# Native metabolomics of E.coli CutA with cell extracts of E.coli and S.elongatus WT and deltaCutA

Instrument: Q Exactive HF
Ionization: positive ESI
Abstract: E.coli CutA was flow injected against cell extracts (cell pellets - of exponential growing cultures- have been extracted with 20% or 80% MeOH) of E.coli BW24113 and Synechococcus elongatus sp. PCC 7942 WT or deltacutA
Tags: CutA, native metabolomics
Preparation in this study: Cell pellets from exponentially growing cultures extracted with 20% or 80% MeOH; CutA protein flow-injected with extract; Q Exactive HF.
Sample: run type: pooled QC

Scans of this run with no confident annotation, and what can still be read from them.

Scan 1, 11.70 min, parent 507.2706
ABUNDANT [above 50% of base peak] | 195.0032 [C3H9NaO6P+], 313.2740 [C19H37O3+]
LESS ABUNDANT [10-50%] | 57.0707 [C4H9+], 71.0862 [C5H11+], 176.9928 [C3H7NaO5P+], 217.7625, 269.0400, 415.2176, 507.2705 [precursor]
LOW ABUNDANCE [below 10%] | 58.0659, 83.0854 [C6H11+], 85.1013 [C6H13+], 95.0859 [C7H11+], 297.2460, 303.3100, 303.3428, 371.4273, 489.2578
ID: Probably LPG 16:0, C22H45O9P, as [M+Na]+.

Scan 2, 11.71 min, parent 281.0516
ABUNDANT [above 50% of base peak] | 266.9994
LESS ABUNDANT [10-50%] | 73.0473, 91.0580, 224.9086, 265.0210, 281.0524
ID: Reads as siloxane background ion.

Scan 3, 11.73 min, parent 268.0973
ABUNDANT [above 50% of base peak] | 268.0971 [precursor]
LESS ABUNDANT [10-50%] | 212.1072 [C14H14NO+ (loss of C2O2)]
LOW ABUNDANCE [below 10%] | 184.1128 [C13H14N+ (loss of C3O3)], 220.9756
ID: Composition C16H14NO3+; not identified further.
Chance of each structure: Coumarin 343, O=C(O)c1cc2cc3c4c(c2oc1=O)CCCN4CCC3 as [M+H-H2O]+, p=0.30 | 4-methoxy-2-(2-methylphenyl)-1-oxidoindol-1-ium-3-one, COc1cccc2c1C(=O)C(c1ccccc1C)=[N+]2[O-] as [M+H]+, p=0.03 | something else, p=0.67

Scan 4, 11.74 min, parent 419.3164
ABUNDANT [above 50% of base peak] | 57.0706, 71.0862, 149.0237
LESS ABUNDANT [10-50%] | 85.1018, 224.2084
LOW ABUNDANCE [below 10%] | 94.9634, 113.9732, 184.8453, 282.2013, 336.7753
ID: Fragments with one fitting formula: 85.1018 C6H13+, 71.0862 C5H11+. No formula scored well. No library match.

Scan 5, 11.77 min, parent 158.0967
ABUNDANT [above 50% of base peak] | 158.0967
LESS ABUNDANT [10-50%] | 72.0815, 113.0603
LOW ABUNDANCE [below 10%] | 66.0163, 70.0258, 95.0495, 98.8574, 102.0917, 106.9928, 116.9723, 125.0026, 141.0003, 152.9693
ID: Best ion formula, uncertain: C11H12N+. Possibly formed in the source.

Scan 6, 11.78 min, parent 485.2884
ABUNDANT [above 50% of base peak] | 313.2739 [C19H37O3+]
LESS ABUNDANT [10-50%] | 57.0707 [C4H9+], 71.0862 [C5H11+], 85.1015 [C6H13+], 95.0863 [C7H11+], 98.9850 [H4O4P+], 155.0107 [C3H8O5P+]
LOW ABUNDANCE [below 10%] | 55.0548, 57.0343, 67.0551, 69.0704, 81.0704 [C6H9+], 83.0861 [C6H11+], 109.1014, 173.0215, 239.2379
ID: Tentatively the lipid LPG 16:0 (C22H45O9P, [M+H]+).

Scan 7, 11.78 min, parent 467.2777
ABUNDANT [above 50% of base peak] | 155.0106 [C3H8O5P+], 313.2738 [C19H37O3+]
LESS ABUNDANT [10-50%] | 57.0706 [C4H9+], 71.0862 [C5H11+], 81.0702 [C6H9+], 83.0860 [C6H11+], 85.1018 [C6H13+], 95.0858 [C7H11+], 98.9847 [H4O4P+], 109.1015 [C8H13+]
LOW ABUNDANCE [below 10%] | 57.0342 [C3H5O+], 67.0549 [C5H7+], 69.0704 [C5H9+], 97.1017 [C7H13+], 123.1169 [C9H15+], 136.9994 [C3H6O4P+], 442.3251, 449.2660
ID: Best ion formula, uncertain: C22H44O8P+. Likely class: Glycerophospholipids.

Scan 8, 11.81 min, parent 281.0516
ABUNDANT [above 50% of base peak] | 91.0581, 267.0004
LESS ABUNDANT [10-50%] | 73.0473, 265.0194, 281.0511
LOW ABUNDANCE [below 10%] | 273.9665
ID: Reads as siloxane background ion.

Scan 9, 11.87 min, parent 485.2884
ABUNDANT [above 50% of base peak] | 313.2738 [C19H37O3+]
LESS ABUNDANT [10-50%] | 57.0707 [C4H9+], 71.0864 [C5H11+], 85.1021 [C6H13+], 155.0107 [C3H8O5P+], 218.1801
LOW ABUNDANCE [below 10%] | 57.0341, 67.0551 [C5H7+], 69.0705 [C5H9+], 81.0704 [C6H9+], 83.0861 [C6H11+], 95.0859 [C7H11+], 98.9844 [H4O4P+], 109.1014 [C8H13+], 173.0213, 300.6782, 303.3382
ID: Tentatively the lipid LPG 16:0 (C22H45O9P, [M+H]+).

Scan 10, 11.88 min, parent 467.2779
ABUNDANT [above 50% of base peak] | 57.0707 [C4H9+], 155.0107 [C3H8O5P+], 313.2740 [C19H37O3+]
LESS ABUNDANT [10-50%] | 57.0343 [C3H5O+], 69.0706 [C5H9+], 71.0863 [C5H11+], 81.0706 [C6H9+], 83.0862 [C6H11+], 85.1020 [C6H13+], 95.0863 [C7H11+], 97.1016 [C7H13+], 98.9849 [H4O4P+], 303.3269
LOW ABUNDANCE [below 10%] | 67.0549 [C5H7+], 98.1044, 109.1017 [C8H13+], 137.0002 [C3H6O4P+], 333.0296
ID: Best ion formula, uncertain: C22H44O8P+.

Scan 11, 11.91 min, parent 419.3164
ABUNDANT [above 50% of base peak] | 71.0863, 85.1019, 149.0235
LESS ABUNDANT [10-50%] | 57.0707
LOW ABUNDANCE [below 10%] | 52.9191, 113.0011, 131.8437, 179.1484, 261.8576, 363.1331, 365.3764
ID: Fragments with one fitting formula: 149.0235 C8H5O3+, 85.1019 C6H13+. No formula scored well. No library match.

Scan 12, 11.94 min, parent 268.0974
ABUNDANT [above 50% of base peak] | 268.0972 [precursor]
LESS ABUNDANT [10-50%] | 212.1073 [C14H14NO+ (loss of C2O2)]
LOW ABUNDANCE [below 10%] | 74.0967, 174.9005, 175.0732, 184.1126 [C13H14N+ (loss of C3O3)], 224.9001, 225.7456
ID: Best ion formula, uncertain: C16H14NO3+. Likely class: Coumarins and derivatives.
Chance of each structure for C16H15NO4 [M+H-H2O]+: Coumarin 343, O=C(O)c1cc2cc3c4c(c2oc1=O)CCCN4CCC3, p=0.30 | something else, p=0.70

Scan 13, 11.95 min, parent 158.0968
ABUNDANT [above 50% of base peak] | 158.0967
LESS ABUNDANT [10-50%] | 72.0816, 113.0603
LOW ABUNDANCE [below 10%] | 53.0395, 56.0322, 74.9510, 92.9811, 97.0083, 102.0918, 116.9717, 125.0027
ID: Best ion formula, uncertain: C11H12N+. Possibly formed in the source.

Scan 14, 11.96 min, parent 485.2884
ABUNDANT [above 50% of base peak] | 313.2737
LESS ABUNDANT [10-50%] | 57.0706 [C4H9+], 71.0860 [C5H11+], 85.1016 [C6H13+], 95.0859 [C7H11+], 98.9844 [H4O4P+], 155.0107 [C3H8O5P+], 218.1802, 303.3379
LOW ABUNDANCE [below 10%] | 57.0256, 67.0544 [C5H7+], 81.0704 [C6H9+], 83.0863 [C6H11+], 97.1009 [C7H13+], 109.1015 [C8H13+], 173.0202
ID: Tentatively the lipid LPG 16:0 (C22H45O9P, [M+H]+).

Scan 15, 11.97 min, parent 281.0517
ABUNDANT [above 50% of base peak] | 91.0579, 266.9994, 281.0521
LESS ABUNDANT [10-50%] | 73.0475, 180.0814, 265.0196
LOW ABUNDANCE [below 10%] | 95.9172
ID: Reads as siloxane background ion.

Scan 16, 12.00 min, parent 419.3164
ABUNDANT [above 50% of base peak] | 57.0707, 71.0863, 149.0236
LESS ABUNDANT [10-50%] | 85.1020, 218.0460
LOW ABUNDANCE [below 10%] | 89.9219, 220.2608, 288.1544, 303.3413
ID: Fragments with one fitting formula: 149.0236 C8H5O3+, 85.1020 C6H13+, 71.0863 C5H11+. No formula scored well. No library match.

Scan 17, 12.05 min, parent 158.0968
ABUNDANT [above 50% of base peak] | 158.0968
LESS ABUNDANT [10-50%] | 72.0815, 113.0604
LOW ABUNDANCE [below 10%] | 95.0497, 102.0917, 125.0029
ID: Best ion formula, uncertain: C11H12N+. Possibly formed in the source.

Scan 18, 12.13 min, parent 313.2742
ABUNDANT [above 50% of base peak] | 57.0707 [C4H9+], 71.0863 [C5H11+], 313.2742 [precursor]
LESS ABUNDANT [10-50%] | 57.0343 [C3H5O+], 67.0549 [C5H7+], 69.0706 [C5H9+], 81.0705 [C6H9+], 83.0862 [C6H11+], 85.1019 [C6H13+], 95.0862 [C7H11+], 97.1020 [C7H13+], 109.1015 [C8H13+]
LOW ABUNDANCE [below 10%] | 55.0551 [C4H7+], 89.0604, 103.0759 [C5H11O2+], 123.1173 [C9H15+], 224.1974, 257.2480 [C16H33O2+ (loss of C3H4O)]
ID: Probably MG 16:0, C19H38O4, as [M+H-H2O]+.

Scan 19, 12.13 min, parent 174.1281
ABUNDANT [above 50% of base peak] | 174.1281 [precursor]
LESS ABUNDANT [10-50%] | 114.0553, 118.0655 [C8H8N+ (loss of C4H8)], 132.0815 [C9H10N+ (loss of C3H6)]
LOW ABUNDANCE [below 10%] | 70.0659 [C4H8N+], 145.0887 [C10H11N+•], 146.0967 [C10H12N+ (loss of C2H4)], 159.1049 [C11H13N+•]
ID: Tentatively 2,2,4-Trimethyl-1,2-dihydroquinoline, CC1=CC(C)(C)Nc2ccccc21 (C12H15N, [M+H]+).
Chance of each structure for C12H15N [M+H]+: 2,2,4-Trimethyl-1,2-dihydroquinoline, CC1=CC(C)(C)Nc2ccccc21, p=0.66 | something else, p=0.34

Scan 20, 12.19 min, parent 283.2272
ABUNDANT [above 50% of base peak] | 55.0550 [C4H7+], 69.0706 [C5H9+], 83.0862 [C6H11+]
LESS ABUNDANT [10-50%] | 57.0343 [C3H5O+], 57.0707 [C4H9+], 67.0550 [C5H7+], 79.0550 [C6H7+], 81.0705 [C6H9+], 93.0705 [C7H9+], 95.0862 [C7H11+], 97.0654 [C6H9O+], 97.1018 [C7H13+], 107.0858 [C8H11+], 109.1016 [C8H13+], 121.1016 [C9H13+], 123.1176 [C9H15+], 135.1172 [C10H15+], 283.2270 [precursor]
ID: Ion C17H31O3+, likely [M+H-H2O]+ of C17H32O4; structure open. Likely class: Glycerolipids.

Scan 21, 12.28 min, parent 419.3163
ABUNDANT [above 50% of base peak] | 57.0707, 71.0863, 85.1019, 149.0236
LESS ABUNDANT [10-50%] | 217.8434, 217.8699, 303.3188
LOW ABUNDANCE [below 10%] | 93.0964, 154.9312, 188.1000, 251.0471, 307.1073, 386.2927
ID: Fragments with one fitting formula: 149.0236 C8H5O3+, 85.1019 C6H13+. No formula scored well. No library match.

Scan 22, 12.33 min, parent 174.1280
ABUNDANT [above 50% of base peak] | 174.1281 [precursor]
LESS ABUNDANT [10-50%] | 114.0554, 132.0810 [C9H10N+ (loss of C3H6)]
LOW ABUNDANCE [below 10%] | 54.0695, 57.0527, 70.0656 [C4H8N+], 118.0656 [C8H8N+ (loss of C4H8)], 145.0885 [C10H11N+•], 159.1044 [C11H13N+•]
ID: Tentatively 2,2,4-Trimethyl-1,2-dihydroquinoline, CC1=CC(C)(C)Nc2ccccc21 (C12H15N, [M+H]+).
Chance of each structure for C12H15N [M+H]+: 2,2,4-Trimethyl-1,2-dihydroquinoline, CC1=CC(C)(C)Nc2ccccc21, p=0.65 | something else, p=0.35

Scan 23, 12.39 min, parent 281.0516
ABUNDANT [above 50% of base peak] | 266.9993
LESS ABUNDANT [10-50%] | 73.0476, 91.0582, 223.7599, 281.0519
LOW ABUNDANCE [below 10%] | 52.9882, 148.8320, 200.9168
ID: Reads as siloxane background ion.

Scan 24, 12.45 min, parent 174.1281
ABUNDANT [above 50% of base peak] | 174.1280 [precursor]
LESS ABUNDANT [10-50%] | 114.0554, 132.0811 [C9H10N+ (loss of C3H6)]
LOW ABUNDANCE [below 10%] | 57.0709 [C4H9+], 70.0655 [C4H8N+], 73.0165, 118.0652 [C8H8N+ (loss of C4H8)], 144.0813 [C10H10N+ (loss of C2H6)], 146.0978 [C10H12N+ (loss of C2H4)], 158.0968 [C11H12N+ (loss of CH4)], 159.1045 [C11H13N+•]
ID: Tentatively 2,2,4-Trimethyl-1,2-dihydroquinoline, CC1=CC(C)(C)Nc2ccccc21 (C12H15N, [M+H]+).
Chance of each structure for C12H15N [M+H]+: 2,2,4-Trimethyl-1,2-dihydroquinoline, CC1=CC(C)(C)Nc2ccccc21, p=0.65 | something else, p=0.35

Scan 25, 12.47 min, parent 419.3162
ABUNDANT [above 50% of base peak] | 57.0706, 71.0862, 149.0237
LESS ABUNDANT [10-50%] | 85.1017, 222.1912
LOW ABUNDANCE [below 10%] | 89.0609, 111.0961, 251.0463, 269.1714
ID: Fragments with one fitting formula: 85.1017 C6H13+, 71.0862 C5H11+. No formula scored well. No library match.
